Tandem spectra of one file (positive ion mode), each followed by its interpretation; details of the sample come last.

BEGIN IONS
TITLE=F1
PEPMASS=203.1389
84.0439 2
84.0825 5
85.9267 1
86.0966 100 C5H12N+
87.0997 4
90.0558 2
102.0555 2
120.0686 1
126.0589 1
129.0933 1
130.0742 3
144.0620 2
151.0837 2
157.0780 2
158.1321 4
159.0589 2
159.1289 2
169.1255 2
172.0356 2
175.1161 3
183.9765 2
184.9683 2
185.0128 2
185.0965 2
186.1109 2
187.0627 2
197.1932 2
203.1386 60 C9H19N2O3+ (precursor)
END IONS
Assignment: Ion C9H19N2O3+, likely [M+H]+ of C9H18N2O3; structure open. Likely class: Carboxylic acids and derivatives. A better scan would help confirm this. (p = 0.83). Retention time: 0.7 min.

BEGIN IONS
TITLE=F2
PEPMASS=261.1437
84.0821 11
86.0965 100 C5H12N+
87.1011 12
101.0720 4
114.0689 4
117.0630 4
128.0383 5
128.0504 5 C9H6N+
129.1019 15 C6H13N2O+
130.0483 26
131.1202 15
137.0220 4
143.1273 5
145.0624 7
146.0674 4
147.0172 6
147.0762 39 C5H11N2O3+
147.1122 20 C6H15N2O2+
148.0030 6
148.0605 19 C5H10NO4+
157.0987 5
162.0513 4
198.0536 4
198.1476 5
215.0893 5
223.0470 4
243.1310 8
261.1457 92 C11H21N2O5+ (precursor)
END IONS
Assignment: Ion C11H21N2O5+, likely [M+H]+ of C11H20N2O5; structure open. Likely class: Carboxylic acids and derivatives. A better scan would help confirm this. (p = 0.78). Retention time: 0.8 min.

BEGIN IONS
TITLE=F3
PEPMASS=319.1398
81.0466 9
110.0704 100 C5H8N3+
112.0516 7 C4H6N3O+
118.0846 23
129.1019 20 C6H13N2O+
130.0844 8
136.0757 7 C8H10NO+
138.0662 8 C6H8N3O+
141.1008 7
147.0744 12
170.9953 9
201.1252 15 C12H15N3+•
202.1285 9
211.1049 19
229.1160 10
256.1238 9
271.0270 8
272.7582 8
273.1315 14
283.9883 11
284.1039 9 C15H14N3O3+ loss of H2O + NH3
294.9066 9
299.1814 9
301.1182 10
301.1403 12
302.1360 8
317.2191 27
319.1408 98 C15H19N4O4+ (precursor)
END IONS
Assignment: Ion C15H19N4O4+, likely [M+H]+ of C15H18N4O4; structure open. Likely class: Carboxylic acids and derivatives. (p = 0.75). Retention time: 0.8 min.
Ranked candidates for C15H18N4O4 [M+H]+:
histidyltyrosine, NC(Cc1cnc[nH]1)C(=O)NC(Cc1ccc(O)cc1)C(=O)O 0.38
YH dipeptide, NC(Cc1ccc(O)cc1)C(=O)NC(Cc1cnc[nH]1)C(=O)O 0.05
NC(Cc1ccc(OC(=O)C(N)Cc2cnc[nH]2)cc1)C(=O)O 0.03
none of these 0.54

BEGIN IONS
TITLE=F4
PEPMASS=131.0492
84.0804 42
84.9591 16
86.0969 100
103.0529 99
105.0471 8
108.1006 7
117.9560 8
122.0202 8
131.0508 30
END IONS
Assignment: Fragments with one fitting formula: 84.0804 C5H10N+. Possible markers: 84.0804 (lysine or pipecolate immonium). No formula scored well. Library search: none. Retention time: 1.0 min.

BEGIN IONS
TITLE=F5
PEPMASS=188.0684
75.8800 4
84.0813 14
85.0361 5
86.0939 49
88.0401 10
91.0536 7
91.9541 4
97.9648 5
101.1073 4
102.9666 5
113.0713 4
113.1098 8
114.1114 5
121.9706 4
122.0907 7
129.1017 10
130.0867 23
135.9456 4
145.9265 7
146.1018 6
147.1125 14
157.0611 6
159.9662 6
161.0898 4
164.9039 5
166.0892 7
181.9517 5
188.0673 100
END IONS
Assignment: Fragments with one fitting formula: 113.0713 C5H9N2O+, 91.0536 C7H7+, 88.0401 C3H6NO2+, 84.0813 C5H10N+. Possible markers: 84.0813 (lysine or pipecolate immonium). No formula scored well. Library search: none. Retention time: 1.0 min.

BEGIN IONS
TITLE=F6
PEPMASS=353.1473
86.0965 5 C5H12N+
120.0803 9 C8H10N+
163.0069 4
172.0740 8 C9H11NNaO+
181.0152 3
182.0851 3
186.0237 3
187.1063 5 C6H16N2NaO3+
188.0689 100 C9H11NNaO2+
189.0627 4
189.1220 5
204.0338 4
205.0954 4 C9H14N2NaO2+
206.0806 3
233.0924 18
234.0991 3
235.0648 3
235.0972 4
241.0257 5
257.2429 3
274.9800 4
281.0834 5
290.1173 5 C17H17NNaO2+ loss of CH5NO2
296.1214 4
299.0179 3
304.9844 3
336.1256 4
349.0044 3
END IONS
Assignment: Ion formula probably C18H22N2NaO4+. A better scan would help confirm this. (p = 0.78). Retention time: 1.1 min.

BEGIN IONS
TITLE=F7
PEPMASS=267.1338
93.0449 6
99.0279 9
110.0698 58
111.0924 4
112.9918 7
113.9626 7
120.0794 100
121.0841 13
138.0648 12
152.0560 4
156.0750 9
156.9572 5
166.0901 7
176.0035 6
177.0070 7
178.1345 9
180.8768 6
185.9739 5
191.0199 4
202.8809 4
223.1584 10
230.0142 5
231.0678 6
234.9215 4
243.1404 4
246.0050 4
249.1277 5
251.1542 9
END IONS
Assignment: Ion C13H19N2O4+, likely [M+H]+ of C13H18N2O4; structure open. Retention time: 1.2 min.

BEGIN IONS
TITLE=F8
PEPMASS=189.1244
75.0556 7 C2H7N2O+
82.8846 14
84.9587 7
85.0840 8
86.0966 11 C5H12N+
90.9495 5
113.9620 6
119.9762 5
128.0657 8
128.9626 10
129.1032 5 C6H13N2O+ loss of C2H4O2
132.1024 45 C6H14NO2+ loss of C2H3NO
141.9634 8
142.9637 11
143.1181 100 C7H15N2O+ loss of CH2O2
143.9581 5
143.9960 8
144.1206 10
156.1003 14
159.1114 9
165.0060 6
165.1125 8
171.1135 19 C8H15N2O2+ loss of H2O
175.1201 8
END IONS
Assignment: Likely Gly-Leu, CC(C)CC(NC(=O)CN)C(=O)O or a close isomer (C8H16N2O3, [M+H]+). Likely class: Carboxylic acids and derivatives. A better scan would help confirm this. (p = 0.70). Retention time: 1.3 min.
Ranked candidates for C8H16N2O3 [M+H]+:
Gly-Leu, CC(C)CC(NC(=O)CN)C(=O)O 0.70
Gly-Ile, CCC(C)C(NC(=O)CN)C(=O)O 0.03
none of these 0.27

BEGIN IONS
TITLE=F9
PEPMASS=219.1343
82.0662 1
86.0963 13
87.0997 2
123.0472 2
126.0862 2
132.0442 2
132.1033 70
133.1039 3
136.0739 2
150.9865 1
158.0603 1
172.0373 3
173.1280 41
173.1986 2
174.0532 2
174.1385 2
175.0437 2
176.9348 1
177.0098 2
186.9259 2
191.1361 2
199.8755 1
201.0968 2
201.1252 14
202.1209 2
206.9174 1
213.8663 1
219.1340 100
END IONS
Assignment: Ion formula probably C9H19N2O4+. A better scan would help confirm this. Retention time: 1.4 min.

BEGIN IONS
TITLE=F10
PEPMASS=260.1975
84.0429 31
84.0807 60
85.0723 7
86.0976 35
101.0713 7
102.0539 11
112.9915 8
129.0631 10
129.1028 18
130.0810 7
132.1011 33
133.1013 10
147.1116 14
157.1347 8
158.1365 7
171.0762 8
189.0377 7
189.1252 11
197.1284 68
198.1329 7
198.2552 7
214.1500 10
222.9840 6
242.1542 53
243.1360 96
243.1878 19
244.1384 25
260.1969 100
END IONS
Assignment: Fragments with one fitting formula: 157.1347 C8H17N2O+, 129.1028 C6H13N2O+, 101.0713 C4H9N2O+, 84.0807 C5H10N+. Possible markers: 84.0807 (lysine or pipecolate immonium). No formula scored well. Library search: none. Retention time: 1.4 min.

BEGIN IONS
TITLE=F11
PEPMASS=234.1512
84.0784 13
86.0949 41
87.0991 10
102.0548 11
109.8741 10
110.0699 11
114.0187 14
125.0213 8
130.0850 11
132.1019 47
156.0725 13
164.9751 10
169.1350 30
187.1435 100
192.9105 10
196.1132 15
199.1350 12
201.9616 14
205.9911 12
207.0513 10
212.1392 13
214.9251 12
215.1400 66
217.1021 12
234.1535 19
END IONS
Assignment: Fragments with one fitting formula: 102.0548 C4H8NO2+. No formula scored well. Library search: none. Retention time: 1.5 min.

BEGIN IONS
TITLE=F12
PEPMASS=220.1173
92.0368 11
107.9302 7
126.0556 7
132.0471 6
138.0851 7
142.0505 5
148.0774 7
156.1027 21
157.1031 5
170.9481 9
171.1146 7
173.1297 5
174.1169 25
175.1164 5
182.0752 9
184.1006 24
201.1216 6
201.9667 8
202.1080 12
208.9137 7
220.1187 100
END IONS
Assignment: Ion formula probably C9H18NO5+. Retention time: 1.7 min.

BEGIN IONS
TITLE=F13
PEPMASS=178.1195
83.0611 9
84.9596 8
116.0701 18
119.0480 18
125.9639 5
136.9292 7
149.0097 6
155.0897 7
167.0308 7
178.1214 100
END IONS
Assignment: Ion formula probably C9H17NNaO+. A better scan would help confirm this. Retention time: 1.8 min.

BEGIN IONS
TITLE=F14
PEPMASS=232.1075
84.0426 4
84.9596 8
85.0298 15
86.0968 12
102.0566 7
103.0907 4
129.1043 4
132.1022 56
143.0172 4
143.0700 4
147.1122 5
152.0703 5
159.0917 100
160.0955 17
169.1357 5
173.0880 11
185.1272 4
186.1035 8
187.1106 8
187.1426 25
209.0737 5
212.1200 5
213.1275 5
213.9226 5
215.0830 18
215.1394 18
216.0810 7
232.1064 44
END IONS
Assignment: Ion C12H14N3O2+, likely [M+H]+ of C12H13N3O2; structure open. Retention time: 2.0 min.

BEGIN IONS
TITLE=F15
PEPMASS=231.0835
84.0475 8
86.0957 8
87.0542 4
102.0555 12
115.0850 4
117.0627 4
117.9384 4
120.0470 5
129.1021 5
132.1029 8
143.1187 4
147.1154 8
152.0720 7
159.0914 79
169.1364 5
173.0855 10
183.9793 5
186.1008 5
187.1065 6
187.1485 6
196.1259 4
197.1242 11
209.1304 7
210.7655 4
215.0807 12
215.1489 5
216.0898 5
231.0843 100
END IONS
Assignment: Ion formula probably C8H16NaO6+. Another ion of the same compound would help confirm this. Some main peaks are unassigned, so the spectrum may be mixed. Retention time: 2.0 min.

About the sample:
Organism or sample type: Homo sapiens
MS platform: maXis
Study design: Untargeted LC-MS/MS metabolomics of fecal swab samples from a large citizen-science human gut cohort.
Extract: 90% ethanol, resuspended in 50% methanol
Clinical group: unhealthy (not otherwise specified)
Material: feces
Project: AmericanGut3K dataset
